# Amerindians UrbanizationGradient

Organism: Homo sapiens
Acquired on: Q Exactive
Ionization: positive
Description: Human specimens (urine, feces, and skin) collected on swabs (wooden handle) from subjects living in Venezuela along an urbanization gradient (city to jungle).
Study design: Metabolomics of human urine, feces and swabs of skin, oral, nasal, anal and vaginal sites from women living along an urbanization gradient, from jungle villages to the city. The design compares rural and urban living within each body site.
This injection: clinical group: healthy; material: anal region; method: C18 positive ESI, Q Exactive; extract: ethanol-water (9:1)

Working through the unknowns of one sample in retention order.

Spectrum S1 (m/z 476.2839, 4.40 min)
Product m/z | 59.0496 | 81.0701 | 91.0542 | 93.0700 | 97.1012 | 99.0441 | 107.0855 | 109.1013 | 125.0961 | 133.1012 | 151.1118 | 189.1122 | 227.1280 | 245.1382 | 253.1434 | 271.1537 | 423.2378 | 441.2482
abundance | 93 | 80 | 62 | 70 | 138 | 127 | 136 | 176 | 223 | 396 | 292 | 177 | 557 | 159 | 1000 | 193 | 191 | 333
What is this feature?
Likely formula C23H38O9 ([M+NH4]+, ion C23H42NO9+). A better scan would help confirm this.

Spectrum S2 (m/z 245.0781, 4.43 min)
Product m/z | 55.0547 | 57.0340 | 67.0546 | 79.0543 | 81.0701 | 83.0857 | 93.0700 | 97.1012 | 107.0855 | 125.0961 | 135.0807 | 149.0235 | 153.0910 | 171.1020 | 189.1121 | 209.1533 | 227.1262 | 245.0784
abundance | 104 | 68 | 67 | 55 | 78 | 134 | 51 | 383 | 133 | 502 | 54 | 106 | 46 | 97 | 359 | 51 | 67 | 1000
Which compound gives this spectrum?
Best ion formula, uncertain: C12H14NaO4+. A better scan would help confirm this.

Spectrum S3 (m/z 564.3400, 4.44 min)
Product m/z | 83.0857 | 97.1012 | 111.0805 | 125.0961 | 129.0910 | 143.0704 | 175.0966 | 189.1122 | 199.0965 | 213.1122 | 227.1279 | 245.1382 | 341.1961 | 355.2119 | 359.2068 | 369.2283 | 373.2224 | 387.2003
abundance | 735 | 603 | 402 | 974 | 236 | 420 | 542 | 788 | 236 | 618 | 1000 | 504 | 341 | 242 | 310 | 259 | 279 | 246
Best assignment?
Best ion formula, uncertain: C27H50NO11+.

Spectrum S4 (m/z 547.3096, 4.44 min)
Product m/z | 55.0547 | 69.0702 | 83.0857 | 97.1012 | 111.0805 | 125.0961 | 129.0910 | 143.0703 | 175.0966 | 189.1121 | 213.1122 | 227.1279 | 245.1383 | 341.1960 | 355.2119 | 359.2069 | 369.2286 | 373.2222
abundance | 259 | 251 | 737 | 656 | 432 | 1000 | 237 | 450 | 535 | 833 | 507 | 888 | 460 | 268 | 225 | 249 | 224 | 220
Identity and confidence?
Fragment formulas: 227.1279 C12H19O4+, 213.1122 C11H17O4+, 189.1121 C9H17O4+, 175.0966 C8H15O4+, 97.1012 C7H13+, 83.0857 C6H11+. Best ion formula, uncertain: C27H47O11+.

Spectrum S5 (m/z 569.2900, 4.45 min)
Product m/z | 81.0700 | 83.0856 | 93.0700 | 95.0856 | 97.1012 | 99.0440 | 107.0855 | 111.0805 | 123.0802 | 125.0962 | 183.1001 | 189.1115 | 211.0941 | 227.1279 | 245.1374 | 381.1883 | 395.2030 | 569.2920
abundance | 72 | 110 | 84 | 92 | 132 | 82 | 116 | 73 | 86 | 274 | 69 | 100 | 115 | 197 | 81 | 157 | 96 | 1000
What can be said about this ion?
Best ion formula, uncertain: C27H46NaO11+.

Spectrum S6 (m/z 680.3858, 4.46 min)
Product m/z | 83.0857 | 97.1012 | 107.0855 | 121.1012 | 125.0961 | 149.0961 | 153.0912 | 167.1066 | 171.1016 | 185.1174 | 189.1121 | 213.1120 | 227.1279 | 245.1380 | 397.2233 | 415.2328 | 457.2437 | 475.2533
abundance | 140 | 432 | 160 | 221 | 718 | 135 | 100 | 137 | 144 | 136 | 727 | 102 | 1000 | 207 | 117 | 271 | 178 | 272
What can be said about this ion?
Best ion formula, uncertain: C32H58NO14+.

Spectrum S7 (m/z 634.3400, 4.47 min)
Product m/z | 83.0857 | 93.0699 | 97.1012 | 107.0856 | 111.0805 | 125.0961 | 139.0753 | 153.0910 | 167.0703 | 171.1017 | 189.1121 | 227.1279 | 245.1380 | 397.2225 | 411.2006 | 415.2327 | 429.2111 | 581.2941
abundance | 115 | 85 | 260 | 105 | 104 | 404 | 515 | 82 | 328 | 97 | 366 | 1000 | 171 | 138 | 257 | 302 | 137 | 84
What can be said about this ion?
Fragment formulas: 227.1279 C12H19O4+, 189.1121 C9H17O4+, 167.0703 C9H11O3+, 139.0753 C8H11O2+. Best ion formula, uncertain: C30H52NO13+.

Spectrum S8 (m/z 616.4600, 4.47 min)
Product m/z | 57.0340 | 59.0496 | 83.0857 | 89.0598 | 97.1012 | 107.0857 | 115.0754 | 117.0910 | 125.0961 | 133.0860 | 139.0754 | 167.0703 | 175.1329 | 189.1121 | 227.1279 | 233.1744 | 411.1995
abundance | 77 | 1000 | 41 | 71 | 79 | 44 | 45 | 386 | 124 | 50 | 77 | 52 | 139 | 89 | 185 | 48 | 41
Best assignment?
[M+NH4]+ of C30H62O11, probably PPG (10), CC(O)COC(C)COC(C)COC(C)COC(C)COC(C)COC(C)COC(C)COC(C)COC(C)CO. Likely class: Organooxygen compounds.
Candidates for C30H62O11 [M+NH4]+, with the chance of each: PPG (10), CC(O)COC(C)COC(C)COC(C)COC(C)COC(C)COC(C)COC(C)COC(C)COC(C)CO 74%; CC(O)COC(C)COC(C)COC(C)COC(C)COCC(C)OCC(C)OCC(C)OCC(C)OCC(C)O 6%; not listed 20%

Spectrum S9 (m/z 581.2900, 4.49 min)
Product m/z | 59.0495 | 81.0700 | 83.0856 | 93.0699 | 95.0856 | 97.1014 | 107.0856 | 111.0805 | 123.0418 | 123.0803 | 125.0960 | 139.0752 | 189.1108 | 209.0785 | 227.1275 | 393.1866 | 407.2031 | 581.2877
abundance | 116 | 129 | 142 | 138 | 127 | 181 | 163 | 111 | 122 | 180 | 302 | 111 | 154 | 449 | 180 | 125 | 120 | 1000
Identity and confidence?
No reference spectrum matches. Formula: undetermined. Fragments with one fitting formula: 107.0856 C8H11+, 97.1014 C7H13+, 93.0699 C7H9+, 83.0856 C6H11+, 81.0700 C6H9+.

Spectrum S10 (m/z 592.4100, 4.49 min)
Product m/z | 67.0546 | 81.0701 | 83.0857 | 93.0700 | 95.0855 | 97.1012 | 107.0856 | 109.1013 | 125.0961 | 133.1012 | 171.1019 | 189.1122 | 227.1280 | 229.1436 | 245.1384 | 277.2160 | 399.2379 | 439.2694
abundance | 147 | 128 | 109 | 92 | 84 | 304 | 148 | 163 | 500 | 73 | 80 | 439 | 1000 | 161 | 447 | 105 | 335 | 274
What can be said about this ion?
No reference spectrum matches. Formula: undetermined. Fragments with one fitting formula: 109.1013 C8H13+, 107.0856 C8H11+, 97.1012 C7H13+, 81.0701 C6H9+, 67.0546 C5H7+.

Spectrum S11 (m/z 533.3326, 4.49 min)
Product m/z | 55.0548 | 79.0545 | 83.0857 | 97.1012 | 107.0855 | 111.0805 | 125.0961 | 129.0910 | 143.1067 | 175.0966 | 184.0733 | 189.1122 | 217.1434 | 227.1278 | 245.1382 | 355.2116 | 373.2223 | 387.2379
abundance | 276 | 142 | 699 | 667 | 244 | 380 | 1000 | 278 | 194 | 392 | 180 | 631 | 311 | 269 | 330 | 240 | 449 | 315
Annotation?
Assigned ions: 97.1012 C7H13+, 83.0857 C6H11+. Best ion formula, uncertain: C27H49O10+.

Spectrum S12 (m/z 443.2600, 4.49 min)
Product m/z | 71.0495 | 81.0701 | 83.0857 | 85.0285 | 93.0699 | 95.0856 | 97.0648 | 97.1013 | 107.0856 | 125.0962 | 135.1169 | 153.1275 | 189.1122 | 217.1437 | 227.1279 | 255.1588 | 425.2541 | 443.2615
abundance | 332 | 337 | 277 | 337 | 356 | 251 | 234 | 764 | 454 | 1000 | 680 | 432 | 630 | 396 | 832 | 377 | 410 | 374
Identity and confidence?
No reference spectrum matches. Formula: undetermined. Fragments with one fitting formula: 153.1275 C10H17O+, 135.1169 C10H15+, 107.0856 C8H11+, 97.1013 C7H13+, 93.0699 C7H9+.

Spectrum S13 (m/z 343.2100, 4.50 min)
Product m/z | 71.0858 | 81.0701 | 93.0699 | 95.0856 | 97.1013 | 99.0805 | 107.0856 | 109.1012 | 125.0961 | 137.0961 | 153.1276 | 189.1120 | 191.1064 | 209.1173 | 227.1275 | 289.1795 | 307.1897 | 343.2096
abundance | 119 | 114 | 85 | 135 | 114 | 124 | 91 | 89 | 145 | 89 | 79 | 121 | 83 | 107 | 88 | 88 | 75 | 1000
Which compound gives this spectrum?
Best ion formula, uncertain: C18H31O6+. Another ion of the same compound would help confirm this.

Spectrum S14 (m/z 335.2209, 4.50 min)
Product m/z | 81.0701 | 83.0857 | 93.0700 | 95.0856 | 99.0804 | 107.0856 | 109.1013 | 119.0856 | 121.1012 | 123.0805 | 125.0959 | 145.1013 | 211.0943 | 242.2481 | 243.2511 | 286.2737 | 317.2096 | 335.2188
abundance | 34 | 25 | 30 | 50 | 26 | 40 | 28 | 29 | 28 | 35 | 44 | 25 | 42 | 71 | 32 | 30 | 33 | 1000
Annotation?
Peaks explained: 211.0943 C9H16NaO4+, 107.0856 C8H11+, 95.0856 C7H11+. Likely formula C18H32O4 ([M+Na]+, ion C18H32NaO4+).

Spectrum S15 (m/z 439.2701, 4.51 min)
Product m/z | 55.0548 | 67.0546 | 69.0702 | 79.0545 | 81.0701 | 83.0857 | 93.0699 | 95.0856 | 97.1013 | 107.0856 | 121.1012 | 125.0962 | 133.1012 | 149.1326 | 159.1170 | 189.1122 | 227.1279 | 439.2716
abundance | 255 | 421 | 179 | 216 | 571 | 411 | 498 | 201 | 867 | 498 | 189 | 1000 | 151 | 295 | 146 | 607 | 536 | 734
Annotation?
Peaks explained: 227.1279 C12H19O4+, 189.1122 C9H17O4+, 97.1013 C7H13+, 81.0701 C6H9+. Best ion formula, uncertain: C24H39O7+.
